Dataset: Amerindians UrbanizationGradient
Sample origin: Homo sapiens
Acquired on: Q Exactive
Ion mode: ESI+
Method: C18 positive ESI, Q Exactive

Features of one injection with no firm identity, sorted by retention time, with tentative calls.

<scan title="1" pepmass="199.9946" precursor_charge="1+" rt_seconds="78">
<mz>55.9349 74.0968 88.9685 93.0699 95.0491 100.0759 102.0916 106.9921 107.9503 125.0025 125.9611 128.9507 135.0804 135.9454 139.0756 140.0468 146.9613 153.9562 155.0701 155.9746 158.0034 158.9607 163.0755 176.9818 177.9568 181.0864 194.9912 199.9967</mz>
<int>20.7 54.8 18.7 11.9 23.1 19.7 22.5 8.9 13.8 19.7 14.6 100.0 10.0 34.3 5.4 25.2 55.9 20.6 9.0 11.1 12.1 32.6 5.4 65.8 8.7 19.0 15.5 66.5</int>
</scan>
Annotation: Likely inorganic or metal-containing ion. Confidence 0.80.

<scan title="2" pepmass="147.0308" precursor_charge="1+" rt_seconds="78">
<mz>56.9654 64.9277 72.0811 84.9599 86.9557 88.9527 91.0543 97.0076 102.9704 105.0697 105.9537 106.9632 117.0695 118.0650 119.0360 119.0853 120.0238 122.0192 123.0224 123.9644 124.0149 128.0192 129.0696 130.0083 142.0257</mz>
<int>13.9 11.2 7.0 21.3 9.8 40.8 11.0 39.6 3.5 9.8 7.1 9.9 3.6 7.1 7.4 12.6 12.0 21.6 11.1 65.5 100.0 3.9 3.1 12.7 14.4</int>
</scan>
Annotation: Not annotated.

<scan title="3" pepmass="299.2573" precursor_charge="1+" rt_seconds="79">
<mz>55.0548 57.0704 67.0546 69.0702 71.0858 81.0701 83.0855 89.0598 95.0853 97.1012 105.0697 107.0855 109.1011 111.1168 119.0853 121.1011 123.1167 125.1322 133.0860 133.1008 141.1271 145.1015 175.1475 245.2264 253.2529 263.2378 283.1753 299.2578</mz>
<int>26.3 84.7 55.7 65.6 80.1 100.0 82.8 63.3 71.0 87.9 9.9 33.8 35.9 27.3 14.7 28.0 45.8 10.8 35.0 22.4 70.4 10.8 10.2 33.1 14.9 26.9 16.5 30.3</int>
<label>"C4H7+" "C4H9+" "C5H7+" "C5H9+" "C5H11+" "C6H9+" "C6H11+" "" "C7H11+" "C7H13+" "C8H9+" "C8H11+" "C8H13+" "C8H15+" "C9H11+" "" "C9H15+" "C9H17+" "" "C10H13+" "C9H17O+" "C11H13+" "" "C18H29+ (3 H2O lost)" "C17H33O+ (CH2O2 lost)" "C18H31O+ (2 H2O lost)" "" "C18H35O3+ (precursor)"</label>
</scan>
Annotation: C18H35O3+; most likely C18H34O3 as [M+H]+. No structure assigned. Class: Fatty Acyls. Confidence 0.81.
Chance of each structure for C18H34O3 [M+H]+: 0.46 9-Oxooctadecanoic acid, CCCCCCCCCC(=O)CCCCCCCC(=O)O; 0.05 10-Oxooctadecanoic acid, CCCCCCCCC(=O)CCCCCCCCC(=O)O; 0.04 FA 18:1+1O, CCCCCCCCC1OC1CCCCCCCC(=O)O; 0.45 none of these

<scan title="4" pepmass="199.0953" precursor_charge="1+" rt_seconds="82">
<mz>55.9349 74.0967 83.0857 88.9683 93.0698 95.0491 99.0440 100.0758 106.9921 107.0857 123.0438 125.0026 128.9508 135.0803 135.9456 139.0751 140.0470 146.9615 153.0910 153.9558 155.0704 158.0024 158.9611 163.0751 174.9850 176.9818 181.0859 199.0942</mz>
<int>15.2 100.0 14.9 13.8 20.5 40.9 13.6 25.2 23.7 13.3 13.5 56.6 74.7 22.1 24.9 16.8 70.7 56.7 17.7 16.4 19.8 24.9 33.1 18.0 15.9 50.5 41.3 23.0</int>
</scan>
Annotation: Ion formula probably C10H15O4+. A better scan would help confirm this. Much of the strong signal is not assigned to this ion.

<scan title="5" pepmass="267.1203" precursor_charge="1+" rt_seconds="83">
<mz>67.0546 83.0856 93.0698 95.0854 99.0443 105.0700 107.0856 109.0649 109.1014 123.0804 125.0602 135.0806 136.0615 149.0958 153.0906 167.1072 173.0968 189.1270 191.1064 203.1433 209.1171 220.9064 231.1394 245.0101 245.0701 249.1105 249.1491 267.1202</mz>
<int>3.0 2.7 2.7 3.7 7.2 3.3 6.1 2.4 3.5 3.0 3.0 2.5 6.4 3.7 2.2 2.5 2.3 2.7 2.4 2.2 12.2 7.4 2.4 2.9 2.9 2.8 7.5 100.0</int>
<label>"C5H7+" "C6H11+" "C7H9+" "C7H11+" "C5H7O2+" "C8H9+" "C8H11+" "C7H9O+" "C8H13+" "C8H11O+" "C7H9O2+" "C9H11O+" "" "C10H13O+" "C9H13O2+" "C10H15O2+" "C12H13O+ (H7NaO4 lost)" "" "C12H15O2+ (H5NaO3 lost)" "" "C12H17O3+ (H3NaO2 lost)" "" "" "" "" "C12H18NaO4+ (H2O lost)" "" "C12H20NaO5+ (precursor)"</label>
</scan>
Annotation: Ion formula probably C12H20NaO5+. Confidence 0.57.

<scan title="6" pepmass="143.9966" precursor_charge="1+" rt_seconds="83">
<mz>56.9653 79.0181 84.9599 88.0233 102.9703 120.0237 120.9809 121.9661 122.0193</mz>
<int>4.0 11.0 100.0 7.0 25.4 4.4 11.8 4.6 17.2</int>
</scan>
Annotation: Likely inorganic or metal-containing ion. Confidence 0.80.

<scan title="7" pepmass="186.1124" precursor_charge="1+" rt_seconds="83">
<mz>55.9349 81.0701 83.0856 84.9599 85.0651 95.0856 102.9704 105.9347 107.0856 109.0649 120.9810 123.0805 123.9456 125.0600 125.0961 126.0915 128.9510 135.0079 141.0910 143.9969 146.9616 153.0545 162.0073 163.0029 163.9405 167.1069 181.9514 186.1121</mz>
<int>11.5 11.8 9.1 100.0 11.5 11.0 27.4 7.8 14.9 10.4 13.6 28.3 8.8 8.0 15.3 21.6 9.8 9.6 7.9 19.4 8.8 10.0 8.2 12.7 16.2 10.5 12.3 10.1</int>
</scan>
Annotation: Ion formula probably C9H16NO3+. Much of the strong signal is not assigned to this ion.

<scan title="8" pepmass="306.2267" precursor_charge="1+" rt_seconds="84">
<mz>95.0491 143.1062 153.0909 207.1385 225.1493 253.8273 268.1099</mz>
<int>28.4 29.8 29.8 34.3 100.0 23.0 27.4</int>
<label>"C6H7O+" "C8H15O2+" "C9H13O2+" "C13H19O2+ (C2H13NO3 lost)" "C13H21O3+ (C2H11NO2 lost)" "" ""</label>
</scan>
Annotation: C15H32NO5+; most likely C15H28O5 as [M+NH4]+. No structure assigned. A better scan would help confirm this. Confidence 0.79.

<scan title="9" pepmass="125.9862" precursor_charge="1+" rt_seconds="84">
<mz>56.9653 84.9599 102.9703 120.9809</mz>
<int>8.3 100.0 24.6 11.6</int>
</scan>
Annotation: Likely calcium adduct ion: CaC3H4NO2+. Confidence 0.65.

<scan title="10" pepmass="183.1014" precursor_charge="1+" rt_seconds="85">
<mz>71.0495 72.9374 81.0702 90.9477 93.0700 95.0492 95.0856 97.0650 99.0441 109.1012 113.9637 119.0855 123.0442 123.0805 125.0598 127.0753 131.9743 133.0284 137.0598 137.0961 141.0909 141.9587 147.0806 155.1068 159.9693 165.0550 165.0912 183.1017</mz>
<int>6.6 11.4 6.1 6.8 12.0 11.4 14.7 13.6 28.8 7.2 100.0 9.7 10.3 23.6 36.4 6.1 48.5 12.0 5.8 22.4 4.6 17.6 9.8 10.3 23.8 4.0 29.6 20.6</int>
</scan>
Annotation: C10H15O3+; most likely C10H14O3 as [M+H]+. No structure assigned.

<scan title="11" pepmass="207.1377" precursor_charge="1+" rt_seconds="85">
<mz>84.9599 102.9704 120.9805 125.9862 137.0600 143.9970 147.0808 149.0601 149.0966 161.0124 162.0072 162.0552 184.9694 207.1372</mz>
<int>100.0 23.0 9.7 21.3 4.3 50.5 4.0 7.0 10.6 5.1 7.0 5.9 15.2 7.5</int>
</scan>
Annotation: The ion is C13H19O2+. A better scan would help confirm this. Much of the strong signal is not assigned to this ion.

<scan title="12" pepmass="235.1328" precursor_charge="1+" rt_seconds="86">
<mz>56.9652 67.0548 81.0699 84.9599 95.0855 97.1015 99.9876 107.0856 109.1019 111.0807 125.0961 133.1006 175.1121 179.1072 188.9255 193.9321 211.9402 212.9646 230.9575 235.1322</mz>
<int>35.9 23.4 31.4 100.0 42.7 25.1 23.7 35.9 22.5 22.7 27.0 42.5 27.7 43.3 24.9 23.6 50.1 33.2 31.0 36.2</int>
<label>"" "C5H7+" "C6H9+" "" "C7H11+" "C7H13+" "" "C8H11+" "C8H13+" "C7H11O+" "C8H13O+" "C10H13+" "C12H15O+ (C2H4O2 lost)" "C11H15O2+ (C3H4O lost)" "" "" "" "" "" "C14H19O3+ (precursor)"</label>
</scan>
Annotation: Ion formula probably C14H19O3+. Confidence 0.70.

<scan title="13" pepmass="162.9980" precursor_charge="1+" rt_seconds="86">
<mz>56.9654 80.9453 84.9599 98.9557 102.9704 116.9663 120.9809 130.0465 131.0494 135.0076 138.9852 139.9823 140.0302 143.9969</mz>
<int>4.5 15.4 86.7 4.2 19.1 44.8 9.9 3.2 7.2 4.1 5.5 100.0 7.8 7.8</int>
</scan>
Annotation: Likely inorganic or metal-containing ion. A better scan would help confirm this. Confidence 0.76.

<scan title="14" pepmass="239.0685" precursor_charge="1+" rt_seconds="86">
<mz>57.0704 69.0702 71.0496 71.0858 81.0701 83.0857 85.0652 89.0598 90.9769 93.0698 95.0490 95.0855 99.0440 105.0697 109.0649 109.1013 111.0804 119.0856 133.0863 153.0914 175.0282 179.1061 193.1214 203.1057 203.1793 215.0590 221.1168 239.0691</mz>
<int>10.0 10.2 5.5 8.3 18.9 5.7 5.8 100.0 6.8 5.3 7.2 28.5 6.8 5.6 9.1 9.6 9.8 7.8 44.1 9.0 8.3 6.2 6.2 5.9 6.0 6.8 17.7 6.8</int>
<label>"C4H9+" "C5H9+" "C4H7O+" "C5H11+" "C6H9+" "C6H11+" "C5H9O+" "C4H9O2+" "" "C7H9+" "C6H7O+" "C7H11+" "C5H7O2+" "C8H9+" "C7H9O+" "C8H13+" "C7H11O+" "C9H11+" "C6H13O3+" "C9H13O2+ (CH3KO2 lost)" "" "" "" "" "" "" "" "C10H16KO4+ (precursor)"</label>
</scan>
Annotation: Ion formula probably C10H16KO4+. A better scan would help confirm this. Confidence 0.72.

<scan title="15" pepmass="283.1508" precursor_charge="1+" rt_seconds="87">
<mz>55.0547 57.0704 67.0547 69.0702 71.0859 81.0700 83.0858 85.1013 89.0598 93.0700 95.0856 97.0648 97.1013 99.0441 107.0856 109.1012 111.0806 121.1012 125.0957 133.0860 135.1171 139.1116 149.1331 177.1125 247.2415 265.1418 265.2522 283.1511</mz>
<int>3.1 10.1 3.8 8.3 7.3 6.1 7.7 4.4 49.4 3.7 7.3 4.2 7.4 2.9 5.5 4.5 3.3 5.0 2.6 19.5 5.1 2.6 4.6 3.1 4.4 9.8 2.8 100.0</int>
<label>"C4H7+" "C4H9+" "C5H7+" "C5H9+" "C5H11+" "C6H9+" "C6H11+" "C6H13+" "C4H9O2+" "C7H9+" "C7H11+" "C6H9O+" "C7H13+" "C5H7O2+" "C8H11+" "C8H13+" "C7H11O+" "" "C8H13O+" "C6H13O3+" "C10H15+" "C9H15O+" "C11H17+" "C8H17O4+" "" "C13H22NaO4+ (H2O lost)" "" "C13H24NaO5+ (precursor)"</label>
</scan>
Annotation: Ion formula probably C13H24NaO5+. A better scan would help confirm this. Confidence 0.85.
